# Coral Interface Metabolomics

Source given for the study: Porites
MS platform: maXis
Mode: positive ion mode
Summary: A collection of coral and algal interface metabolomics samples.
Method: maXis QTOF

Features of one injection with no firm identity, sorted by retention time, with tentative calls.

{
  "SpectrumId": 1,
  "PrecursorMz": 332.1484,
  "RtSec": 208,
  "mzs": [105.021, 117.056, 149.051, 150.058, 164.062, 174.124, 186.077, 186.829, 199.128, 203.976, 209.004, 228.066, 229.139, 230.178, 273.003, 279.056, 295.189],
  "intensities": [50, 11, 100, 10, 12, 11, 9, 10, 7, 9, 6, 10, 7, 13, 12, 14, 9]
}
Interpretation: Ion formula probably C18H22NO5+. A better scan would help confirm this. Much of the strong signal is not assigned to this ion.

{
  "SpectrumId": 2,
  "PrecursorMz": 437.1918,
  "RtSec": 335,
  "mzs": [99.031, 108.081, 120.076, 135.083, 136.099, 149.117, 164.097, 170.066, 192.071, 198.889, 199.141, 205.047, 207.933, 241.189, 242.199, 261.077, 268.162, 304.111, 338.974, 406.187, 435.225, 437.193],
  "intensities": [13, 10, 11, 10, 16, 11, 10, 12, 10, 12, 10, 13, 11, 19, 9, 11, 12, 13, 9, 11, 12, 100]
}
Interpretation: Ion formula probably C24H30NaO6+. This ion alone may not settle the call.

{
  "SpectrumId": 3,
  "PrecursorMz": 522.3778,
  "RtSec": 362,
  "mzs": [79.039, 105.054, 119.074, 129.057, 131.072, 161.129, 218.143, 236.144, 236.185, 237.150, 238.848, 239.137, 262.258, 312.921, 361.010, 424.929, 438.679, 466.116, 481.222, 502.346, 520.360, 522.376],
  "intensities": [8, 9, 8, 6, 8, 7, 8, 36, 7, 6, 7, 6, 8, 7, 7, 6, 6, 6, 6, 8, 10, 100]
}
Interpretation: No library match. No confident formula. Low-mass fragments fit 105.054 C4H9O3+, 79.039 C2H7O3+.

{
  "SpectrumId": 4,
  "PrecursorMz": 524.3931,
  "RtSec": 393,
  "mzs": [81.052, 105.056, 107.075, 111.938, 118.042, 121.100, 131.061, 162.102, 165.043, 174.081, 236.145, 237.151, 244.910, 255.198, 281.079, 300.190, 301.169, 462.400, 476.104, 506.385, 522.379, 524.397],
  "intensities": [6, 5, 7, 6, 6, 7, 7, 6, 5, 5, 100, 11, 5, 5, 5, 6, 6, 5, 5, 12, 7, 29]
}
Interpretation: Ion formula probably C30H54NO6+.

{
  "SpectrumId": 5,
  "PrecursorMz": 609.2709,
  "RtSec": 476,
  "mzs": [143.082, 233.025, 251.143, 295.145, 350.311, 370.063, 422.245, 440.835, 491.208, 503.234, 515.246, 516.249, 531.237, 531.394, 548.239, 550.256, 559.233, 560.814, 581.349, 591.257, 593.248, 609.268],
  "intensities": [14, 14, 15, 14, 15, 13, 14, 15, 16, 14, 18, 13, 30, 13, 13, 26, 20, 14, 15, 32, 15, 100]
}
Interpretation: Ion formula probably C35H37N4O6+. Class: Tetrapyrroles and derivatives.
Peak formulas, by exact mass: m/z 143.082 C6H11N2O2+; m/z 251.143 C18H19O+; m/z 295.145 C18H19N2O2+; m/z 422.245 C25H32N3O3+; m/z 491.208 C30H27N4O3+; m/z 503.234 C33H31N2O3+; m/z 515.246 C33H31N4O2+ (loss of C2H6O4); m/z 516.249 C30H34N3O5+ (loss of C5H3NO); m/z 531.237 C33H31N4O3+ (loss of C2H6O3); m/z 550.256 C33H34N4O4+•; m/z 559.233 C34H31N4O4+ (loss of CH6O2); m/z 591.257 C35H35N4O5+ (loss of H2O); m/z 609.268 precursor

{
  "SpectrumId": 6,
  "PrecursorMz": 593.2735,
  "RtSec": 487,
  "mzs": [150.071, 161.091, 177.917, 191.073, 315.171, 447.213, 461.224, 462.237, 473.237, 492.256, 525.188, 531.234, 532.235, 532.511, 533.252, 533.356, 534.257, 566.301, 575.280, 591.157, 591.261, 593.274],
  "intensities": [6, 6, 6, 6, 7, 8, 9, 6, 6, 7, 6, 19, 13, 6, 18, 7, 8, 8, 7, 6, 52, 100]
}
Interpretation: Ion formula probably C35H37N4O5+. A better scan would help confirm this.

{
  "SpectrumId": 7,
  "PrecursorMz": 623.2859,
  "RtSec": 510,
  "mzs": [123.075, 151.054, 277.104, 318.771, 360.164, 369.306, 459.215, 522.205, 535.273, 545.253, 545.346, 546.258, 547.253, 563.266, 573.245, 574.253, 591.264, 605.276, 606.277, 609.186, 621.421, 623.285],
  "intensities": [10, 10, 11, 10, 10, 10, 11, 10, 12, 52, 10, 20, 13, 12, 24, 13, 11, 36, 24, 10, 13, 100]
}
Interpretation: Ion formula probably C36H39N4O6+. Class: Tetrapyrroles and derivatives.
Structure candidates for C36H38N4O6 [M+H]+, most likely first: 0.14 C=CC1=C(C)c2cc3nc(c(CC(=O)OC)c4[nH]c(cc5[nH]c(cc1n2)c(C)c5CC)c(C)c4C(=O)O)C(C=CC(=O)OC)C3C; 0.12 COC(=O)CCC1=C(C)C2=NC1=CC1=NC(=CC3=NC(=Cc4[nH]c(c(=C(C)O)c4C)=C2)C(C(C)=O)=C3C)C(C)=C1CCC(=O)OC; 0.07 CCC1=C(C)C(=O)NC1=Cc1[nH]c(C#CC#Cc2[nH]c(C=C3NC(=O)C(C)=C3CC)c(C)c2CCC(=O)O)c(CCC(=O)O)c1C; 0.06 C=Cc1c(C)c2cc3nc(c(CC(=O)OC)c4nc(cc5[nH]c(cc1[nH]2)c(C)c5CC)C(C)=C4C(=O)OC)C(CCC(=O)O)=C3C; 0.61 other
Peak formulas, by exact mass: m/z 151.054 C12H7+; m/z 535.273 C35H37NO4+•; m/z 547.253 C30H35N4O6+ (loss of C6H4); m/z 563.266 C34H35N4O4+ (loss of C2H4O2); m/z 605.276 C36H37N4O5+ (loss of H2O); m/z 623.285 precursor

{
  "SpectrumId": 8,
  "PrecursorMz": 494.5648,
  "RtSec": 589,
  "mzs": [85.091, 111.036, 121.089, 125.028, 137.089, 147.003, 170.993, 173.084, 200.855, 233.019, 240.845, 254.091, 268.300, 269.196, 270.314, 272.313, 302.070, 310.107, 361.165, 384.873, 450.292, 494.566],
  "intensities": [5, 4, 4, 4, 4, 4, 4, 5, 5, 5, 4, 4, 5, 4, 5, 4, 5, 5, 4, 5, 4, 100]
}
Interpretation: Ion formula probably C34H72N+.

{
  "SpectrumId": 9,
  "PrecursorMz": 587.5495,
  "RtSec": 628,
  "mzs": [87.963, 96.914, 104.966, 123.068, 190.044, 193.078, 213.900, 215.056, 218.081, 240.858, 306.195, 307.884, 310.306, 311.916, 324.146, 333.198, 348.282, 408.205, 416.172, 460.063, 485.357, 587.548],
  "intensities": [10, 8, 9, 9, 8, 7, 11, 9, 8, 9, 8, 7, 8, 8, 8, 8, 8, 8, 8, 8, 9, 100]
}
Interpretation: Ion formula probably C36H72N2NaO2+. This ion alone may not settle the call.

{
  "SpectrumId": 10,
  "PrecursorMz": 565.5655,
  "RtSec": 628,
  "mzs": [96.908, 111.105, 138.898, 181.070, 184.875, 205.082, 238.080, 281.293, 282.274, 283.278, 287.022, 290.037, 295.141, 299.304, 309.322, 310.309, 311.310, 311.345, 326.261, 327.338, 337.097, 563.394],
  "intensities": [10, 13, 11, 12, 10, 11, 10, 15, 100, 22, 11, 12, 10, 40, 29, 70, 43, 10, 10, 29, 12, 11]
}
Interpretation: Ion formula probably C36H73N2O2+. Much of the strong signal is not assigned to this ion.

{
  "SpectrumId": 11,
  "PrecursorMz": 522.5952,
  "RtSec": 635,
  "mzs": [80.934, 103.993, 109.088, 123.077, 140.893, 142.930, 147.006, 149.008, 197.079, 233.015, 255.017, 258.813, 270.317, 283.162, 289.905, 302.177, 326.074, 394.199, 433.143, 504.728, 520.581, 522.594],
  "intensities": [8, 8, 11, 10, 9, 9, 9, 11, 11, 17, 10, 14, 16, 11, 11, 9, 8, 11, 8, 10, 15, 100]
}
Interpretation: Ion formula probably C36H76N+.

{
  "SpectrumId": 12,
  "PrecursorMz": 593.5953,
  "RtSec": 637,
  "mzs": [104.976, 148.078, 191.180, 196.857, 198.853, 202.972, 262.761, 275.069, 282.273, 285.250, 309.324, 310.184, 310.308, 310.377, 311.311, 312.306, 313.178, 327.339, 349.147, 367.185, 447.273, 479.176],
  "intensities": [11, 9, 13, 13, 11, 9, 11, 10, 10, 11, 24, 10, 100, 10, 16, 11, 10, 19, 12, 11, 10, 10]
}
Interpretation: Ion formula probably C38H77N2O2+.

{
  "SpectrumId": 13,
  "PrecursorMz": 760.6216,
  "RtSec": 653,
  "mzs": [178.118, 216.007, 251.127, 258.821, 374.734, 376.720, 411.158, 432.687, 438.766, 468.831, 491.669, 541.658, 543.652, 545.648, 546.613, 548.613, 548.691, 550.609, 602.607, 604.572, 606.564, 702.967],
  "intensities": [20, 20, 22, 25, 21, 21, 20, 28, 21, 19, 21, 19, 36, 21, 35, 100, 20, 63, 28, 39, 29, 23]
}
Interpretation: Ion formula probably C43H87NO7P+. A better scan would help confirm this.

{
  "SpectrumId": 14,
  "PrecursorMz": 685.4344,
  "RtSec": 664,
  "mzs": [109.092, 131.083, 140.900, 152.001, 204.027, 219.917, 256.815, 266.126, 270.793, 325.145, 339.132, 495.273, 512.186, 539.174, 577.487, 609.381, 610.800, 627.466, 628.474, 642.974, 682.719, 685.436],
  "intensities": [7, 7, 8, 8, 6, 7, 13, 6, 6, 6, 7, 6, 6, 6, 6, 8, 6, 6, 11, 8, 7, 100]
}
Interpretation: Composition C42H63NaO4P+; not identified further. This ion alone may not settle the call.

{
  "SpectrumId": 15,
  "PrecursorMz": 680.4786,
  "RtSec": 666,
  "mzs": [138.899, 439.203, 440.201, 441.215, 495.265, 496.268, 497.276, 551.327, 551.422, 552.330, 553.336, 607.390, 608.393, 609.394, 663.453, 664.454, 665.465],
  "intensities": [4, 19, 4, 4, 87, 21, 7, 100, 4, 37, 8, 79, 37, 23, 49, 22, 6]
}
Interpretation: Likely Tris(2,4-di-tert-butylphenyl)phosphate, CC(C)(C)c1ccc(OP(=O)(Oc2ccc(C(C)(C)C)cc2C(C)(C)C)Oc2ccc(C(C)(C)C)cc2C(C)(C)C)c(C(C)(C)C)c1 (C42H63O4P, [M+NH4]+). Class: Organic phosphoric acids and derivatives.
Structure candidates for C42H63O4P [M+NH4]+, most likely first: 0.82 Tris(2,4-di-tert-butylphenyl)phosphate, CC(C)(C)c1ccc(OP(=O)(Oc2ccc(C(C)(C)C)cc2C(C)(C)C)Oc2ccc(C(C)(C)C)cc2C(C)(C)C)c(C(C)(C)C)c1; 0.18 other
Peak formulas, by exact mass: m/z 439.203 C26H32O4P+; m/z 440.201 C25H31NO4P+; m/z 495.265 C30H40O4P+; m/z 551.327 C34H48O4P+; m/z 551.422 C33H60O4P+; m/z 607.390 C38H56O4P+ (loss of C4H11N); m/z 663.453 C42H64O4P+ (loss of NH3)
